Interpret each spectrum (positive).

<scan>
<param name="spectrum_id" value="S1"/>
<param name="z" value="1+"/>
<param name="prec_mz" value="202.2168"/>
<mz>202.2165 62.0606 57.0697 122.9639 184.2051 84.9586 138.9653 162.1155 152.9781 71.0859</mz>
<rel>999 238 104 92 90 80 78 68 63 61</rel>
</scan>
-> Best ion formula, uncertain: C12H28NO+. Observed at 12.4 min.

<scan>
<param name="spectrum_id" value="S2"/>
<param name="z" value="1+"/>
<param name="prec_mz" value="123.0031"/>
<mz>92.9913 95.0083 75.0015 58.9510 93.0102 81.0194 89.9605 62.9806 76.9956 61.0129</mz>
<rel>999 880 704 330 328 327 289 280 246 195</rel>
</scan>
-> Precursor loses CO to 95.0083, CH2O to 92.9913, C2H4O2 to 62.9806. Observed at 11.8 min.

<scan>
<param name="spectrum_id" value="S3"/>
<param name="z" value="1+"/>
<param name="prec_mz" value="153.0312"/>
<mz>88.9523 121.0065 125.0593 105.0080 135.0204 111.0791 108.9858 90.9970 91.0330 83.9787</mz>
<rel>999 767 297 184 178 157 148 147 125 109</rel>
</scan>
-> Best ion formula, uncertain: C4H10O4P+. Much of the strong signal is not assigned to this ion. Observed at 13.0 min.

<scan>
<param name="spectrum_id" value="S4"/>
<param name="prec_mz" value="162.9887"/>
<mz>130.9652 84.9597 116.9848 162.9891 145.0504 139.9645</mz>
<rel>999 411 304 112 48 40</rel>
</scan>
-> Reads as inorganic or metal-containing ion. Observed at 11.9 min.

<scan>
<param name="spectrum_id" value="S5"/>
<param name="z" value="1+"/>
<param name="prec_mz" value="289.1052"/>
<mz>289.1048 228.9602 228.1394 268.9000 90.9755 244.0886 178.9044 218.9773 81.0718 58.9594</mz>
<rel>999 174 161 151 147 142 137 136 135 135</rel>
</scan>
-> No annotation. Observed at 12.4 min.

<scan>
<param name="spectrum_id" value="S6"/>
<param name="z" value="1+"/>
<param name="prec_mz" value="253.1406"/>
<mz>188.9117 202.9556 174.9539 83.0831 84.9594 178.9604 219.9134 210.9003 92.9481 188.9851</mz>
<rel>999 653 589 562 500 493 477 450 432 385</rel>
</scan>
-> No confident match or formula. Observed at 12.1 min.

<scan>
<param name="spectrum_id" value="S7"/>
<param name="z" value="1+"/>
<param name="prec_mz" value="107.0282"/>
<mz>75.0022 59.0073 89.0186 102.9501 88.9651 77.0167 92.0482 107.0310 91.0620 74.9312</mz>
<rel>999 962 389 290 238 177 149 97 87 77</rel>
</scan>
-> Precursor loses CH2O to 77.0167, CH4O to 75.0022. Observed at 12.5 min.

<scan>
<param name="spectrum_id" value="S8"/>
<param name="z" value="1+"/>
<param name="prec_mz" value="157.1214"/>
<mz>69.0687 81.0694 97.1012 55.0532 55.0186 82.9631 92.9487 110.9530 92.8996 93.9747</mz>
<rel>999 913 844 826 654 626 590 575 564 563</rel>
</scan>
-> Best ion formula, uncertain: C9H17O2+. Observed at 12.6 min.
Fragment ions: m/z 97.1012 C7H13+ (C2H4O2 lost); m/z 81.0694 C6H9+ (C3H8O2 lost); m/z 69.0687 C5H9+ (C4H8O2 lost); m/z 55.0532 C4H7+ (C5H10O2 lost); m/z 55.0186 C3H3O+ (C6H14O lost)
Possible structures for C9H16O2 [M+H]+ (probability): 3-Methyl-4-octanolide, CCCCC1OC(=O)CC1C 0.10; Delta-nonalactone, CCCCC1CCCC(=O)O1 0.07; not listed 0.83

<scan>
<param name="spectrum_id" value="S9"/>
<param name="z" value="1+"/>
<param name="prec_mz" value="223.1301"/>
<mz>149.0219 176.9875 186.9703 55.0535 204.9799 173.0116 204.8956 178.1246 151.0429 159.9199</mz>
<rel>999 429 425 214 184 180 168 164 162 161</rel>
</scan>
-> Unknown. Observed at 12.8 min.

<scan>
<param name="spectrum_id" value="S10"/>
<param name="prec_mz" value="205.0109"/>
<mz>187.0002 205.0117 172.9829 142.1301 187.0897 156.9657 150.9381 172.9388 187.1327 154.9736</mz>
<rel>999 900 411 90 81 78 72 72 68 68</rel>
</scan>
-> Formula candidates: C6H9N2O2S2+ (45% of fragment height); C5H5N2O7+ (34% of fragment height). Top candidate: [M+H]+ of C6H8N2O2S2. If C6H9N2O2S2+: fragments: 187.0002 C6H7N2OS2+, 172.9829 C5H5N2OS2+, 154.9736 C5H3N2S2+. Precursor loses H2O to 187.0002, CH4O to 172.9829. Observed at 12.4 min.

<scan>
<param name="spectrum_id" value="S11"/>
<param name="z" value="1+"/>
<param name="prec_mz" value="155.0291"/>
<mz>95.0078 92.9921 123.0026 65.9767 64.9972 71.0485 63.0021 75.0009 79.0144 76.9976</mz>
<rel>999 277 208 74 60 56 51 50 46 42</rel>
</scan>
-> Formula candidates: C4H12O2PS+ (60% of fragment height). Precursor loses CH4O to 123.0026, C2H4O2 to 95.0078. Observed at 12.9 min.

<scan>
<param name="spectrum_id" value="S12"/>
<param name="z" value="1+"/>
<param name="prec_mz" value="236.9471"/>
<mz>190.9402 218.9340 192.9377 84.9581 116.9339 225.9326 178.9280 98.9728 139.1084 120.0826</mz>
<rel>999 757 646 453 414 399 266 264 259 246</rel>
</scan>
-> Likely formula C6H2Cl2N2O4 ([M+H]+, ion C6H3Cl2N2O4+). Much of the strong signal is not assigned to this ion. Observed at 12.1 min.

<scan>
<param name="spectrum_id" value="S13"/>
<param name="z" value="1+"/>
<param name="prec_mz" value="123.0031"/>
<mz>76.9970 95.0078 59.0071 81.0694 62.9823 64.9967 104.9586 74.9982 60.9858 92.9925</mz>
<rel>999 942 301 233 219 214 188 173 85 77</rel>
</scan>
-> Reads as inorganic or metal-containing ion. This scan alone may not settle the call. Observed at 12.8 min.

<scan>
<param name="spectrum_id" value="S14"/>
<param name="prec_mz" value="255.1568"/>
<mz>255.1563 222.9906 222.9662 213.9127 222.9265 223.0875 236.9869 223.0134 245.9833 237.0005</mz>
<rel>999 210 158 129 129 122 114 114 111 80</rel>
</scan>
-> Not annotated. Observed at 11.8 min.

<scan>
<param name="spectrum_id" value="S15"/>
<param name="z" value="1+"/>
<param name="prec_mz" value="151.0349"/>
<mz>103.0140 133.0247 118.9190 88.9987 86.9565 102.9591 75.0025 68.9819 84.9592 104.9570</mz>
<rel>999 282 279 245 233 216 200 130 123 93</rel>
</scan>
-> Formula candidates: C3H7N2O5+ (33% of fragment height). Top candidate: [M+H]+ of C3H6N2O5. If C3H7N2O5+: assigned ions: 133.0247 C3H5N2O4+, 103.0140 C2H3N2O3+. Precursor loses H2O to 133.0247. Observed at 12.0 min.

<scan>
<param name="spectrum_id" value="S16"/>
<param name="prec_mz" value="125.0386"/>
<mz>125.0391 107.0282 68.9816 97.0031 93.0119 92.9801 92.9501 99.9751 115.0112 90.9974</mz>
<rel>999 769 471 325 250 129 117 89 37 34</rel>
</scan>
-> Reads as aluminium adduct ion (AlC2H10O4+). Observed at 12.0 min.

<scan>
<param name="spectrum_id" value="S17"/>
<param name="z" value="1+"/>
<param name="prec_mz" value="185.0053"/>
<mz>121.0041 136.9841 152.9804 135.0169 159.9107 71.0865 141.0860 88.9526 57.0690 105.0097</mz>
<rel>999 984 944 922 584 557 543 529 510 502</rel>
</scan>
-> Not annotated. Observed at 12.5 min.

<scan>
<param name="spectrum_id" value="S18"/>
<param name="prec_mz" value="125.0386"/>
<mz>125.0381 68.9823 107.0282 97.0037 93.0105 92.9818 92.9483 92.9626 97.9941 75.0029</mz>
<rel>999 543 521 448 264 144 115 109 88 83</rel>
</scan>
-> Reads as aluminium adduct ion (AlC2H10O4+). Observed at 13.1 min.

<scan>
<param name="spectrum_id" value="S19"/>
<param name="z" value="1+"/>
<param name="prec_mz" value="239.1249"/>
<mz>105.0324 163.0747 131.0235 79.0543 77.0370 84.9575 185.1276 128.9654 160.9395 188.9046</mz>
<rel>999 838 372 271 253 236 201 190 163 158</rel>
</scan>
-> No annotation. Observed at 12.3 min.

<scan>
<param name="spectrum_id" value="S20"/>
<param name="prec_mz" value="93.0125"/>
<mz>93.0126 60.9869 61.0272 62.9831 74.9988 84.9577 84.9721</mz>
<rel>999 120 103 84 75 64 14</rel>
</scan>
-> Precursor loses CH4O to 60.9869. Observed at 12.1 min.

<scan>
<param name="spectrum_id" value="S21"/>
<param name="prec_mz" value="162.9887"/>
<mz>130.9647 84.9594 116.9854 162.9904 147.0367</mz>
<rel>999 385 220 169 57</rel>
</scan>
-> Reads as inorganic or metal-containing ion. Observed at 12.6 min.

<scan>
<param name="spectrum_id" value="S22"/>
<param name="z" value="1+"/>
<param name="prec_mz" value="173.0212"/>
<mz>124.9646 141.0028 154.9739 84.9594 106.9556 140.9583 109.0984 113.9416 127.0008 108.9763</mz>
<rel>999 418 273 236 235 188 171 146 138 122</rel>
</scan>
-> Unknown. Observed at 12.8 min.

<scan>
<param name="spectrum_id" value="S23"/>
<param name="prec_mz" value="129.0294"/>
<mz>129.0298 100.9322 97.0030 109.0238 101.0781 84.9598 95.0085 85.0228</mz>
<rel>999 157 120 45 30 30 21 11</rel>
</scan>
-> Precursor loses HF to 109.0238, CH4O to 97.0030. Observed at 12.3 min.

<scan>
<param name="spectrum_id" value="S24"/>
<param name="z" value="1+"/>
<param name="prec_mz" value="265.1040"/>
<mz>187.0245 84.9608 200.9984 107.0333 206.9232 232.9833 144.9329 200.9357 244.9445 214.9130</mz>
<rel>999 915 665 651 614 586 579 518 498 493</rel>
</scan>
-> Unassigned. Observed at 12.2 min.

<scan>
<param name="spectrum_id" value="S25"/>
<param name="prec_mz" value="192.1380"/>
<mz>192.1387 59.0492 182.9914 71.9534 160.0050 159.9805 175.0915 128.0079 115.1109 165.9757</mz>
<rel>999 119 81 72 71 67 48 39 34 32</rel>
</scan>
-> Best ion formula, uncertain: C12H18NO+. This scan alone may not settle the call. Observed at 12.5 min.

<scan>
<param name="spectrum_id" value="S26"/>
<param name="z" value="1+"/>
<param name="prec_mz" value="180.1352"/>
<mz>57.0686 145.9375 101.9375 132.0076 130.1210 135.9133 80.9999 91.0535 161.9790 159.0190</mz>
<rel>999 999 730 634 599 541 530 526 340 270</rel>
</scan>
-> Best ion formula, uncertain: C9H19NNaO+. This ion alone may not settle the call. Much of the strong signal is not assigned to this ion. Observed at 13.0 min.

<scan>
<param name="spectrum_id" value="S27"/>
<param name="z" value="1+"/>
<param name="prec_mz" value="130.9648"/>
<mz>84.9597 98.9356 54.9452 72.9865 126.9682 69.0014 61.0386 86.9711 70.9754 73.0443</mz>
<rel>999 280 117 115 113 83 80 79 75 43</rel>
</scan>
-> Reads as inorganic or metal-containing ion. Observed at 12.9 min.

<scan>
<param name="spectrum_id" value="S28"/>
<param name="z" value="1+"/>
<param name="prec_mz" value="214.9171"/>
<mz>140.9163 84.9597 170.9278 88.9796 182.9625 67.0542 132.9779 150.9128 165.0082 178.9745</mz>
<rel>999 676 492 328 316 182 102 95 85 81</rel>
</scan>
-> Precursor loses CO2 to 170.9278, C2H2O3 to 140.9163. Observed at 12.1 min.

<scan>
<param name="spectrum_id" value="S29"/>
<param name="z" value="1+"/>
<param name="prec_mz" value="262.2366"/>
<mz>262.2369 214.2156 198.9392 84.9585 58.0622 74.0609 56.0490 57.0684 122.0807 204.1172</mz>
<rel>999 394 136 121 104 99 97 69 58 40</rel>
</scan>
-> Best ion formula, uncertain: C14H32NO3+. Observed at 12.5 min.
Fragment ions: m/z 262.2369 precursor; m/z 214.2156 C13H28NO+ (CH4O2 lost); m/z 122.0807 C4H12NO3+ (C10H20 lost); m/z 74.0609 C3H8NO+ (C11H24O2 lost); m/z 57.0684 C4H9+; m/z 56.0490 C3H6N+

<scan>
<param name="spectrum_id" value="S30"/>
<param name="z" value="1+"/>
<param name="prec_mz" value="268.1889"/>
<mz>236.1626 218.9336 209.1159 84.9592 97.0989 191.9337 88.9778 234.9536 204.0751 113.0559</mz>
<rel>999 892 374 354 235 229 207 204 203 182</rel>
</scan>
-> Precursor loses CH4O to 236.1626, C3H9N to 209.1159. Observed at 12.2 min.

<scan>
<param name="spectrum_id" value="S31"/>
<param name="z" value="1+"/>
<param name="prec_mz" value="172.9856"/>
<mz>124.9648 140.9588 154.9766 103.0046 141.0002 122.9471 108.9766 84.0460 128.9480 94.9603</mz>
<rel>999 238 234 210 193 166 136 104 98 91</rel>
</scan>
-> Reads as inorganic or metal-containing ion. Observed at 11.9 min.

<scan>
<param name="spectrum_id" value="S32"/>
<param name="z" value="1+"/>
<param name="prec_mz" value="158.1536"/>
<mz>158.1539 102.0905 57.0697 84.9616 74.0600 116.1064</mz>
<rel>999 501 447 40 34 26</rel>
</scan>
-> Likely formula C9H19NO ([M+H]+, ion C9H20NO+). This scan alone may not settle the call. Observed at 13.0 min.
Fragment ions: m/z 158.1539 precursor; m/z 116.1064 C6H14NO+ (C3H6 lost); m/z 102.0905 C5H12NO+ (C4H8 lost); m/z 74.0600 C3H8NO+ (C6H12 lost); m/z 57.0697 C4H9+ (C5H11NO lost)
Possible structures for C9H19NO [M+H]+ (probability): N-tert-butyl-2,2-dimethylpropanamide, CC(C)(C)NC(=O)C(C)(C)C 0.20; N,N-dibutylformamide, CCCCN(C=O)CCCC 0.03; not listed 0.77

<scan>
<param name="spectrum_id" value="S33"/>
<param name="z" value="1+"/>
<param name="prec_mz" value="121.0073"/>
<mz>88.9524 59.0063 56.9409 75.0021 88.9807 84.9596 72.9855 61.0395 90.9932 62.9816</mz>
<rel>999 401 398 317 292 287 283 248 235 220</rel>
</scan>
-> Precursor loses CH4O to 88.9807, CH2O2 to 75.0021. Observed at 12.1 min.

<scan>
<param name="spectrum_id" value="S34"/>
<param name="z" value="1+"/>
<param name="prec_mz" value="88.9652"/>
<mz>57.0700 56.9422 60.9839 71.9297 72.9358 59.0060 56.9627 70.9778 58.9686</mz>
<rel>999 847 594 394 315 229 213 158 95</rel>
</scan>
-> Reads as inorganic or metal-containing ion. Observed at 12.5 min.

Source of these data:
Acquired on: 6545 Q-TOF LC/MS
Study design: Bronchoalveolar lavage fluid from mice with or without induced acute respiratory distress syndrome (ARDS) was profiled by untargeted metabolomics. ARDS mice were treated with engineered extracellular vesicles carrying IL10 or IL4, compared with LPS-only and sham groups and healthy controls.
This injection: run type: blank
Project: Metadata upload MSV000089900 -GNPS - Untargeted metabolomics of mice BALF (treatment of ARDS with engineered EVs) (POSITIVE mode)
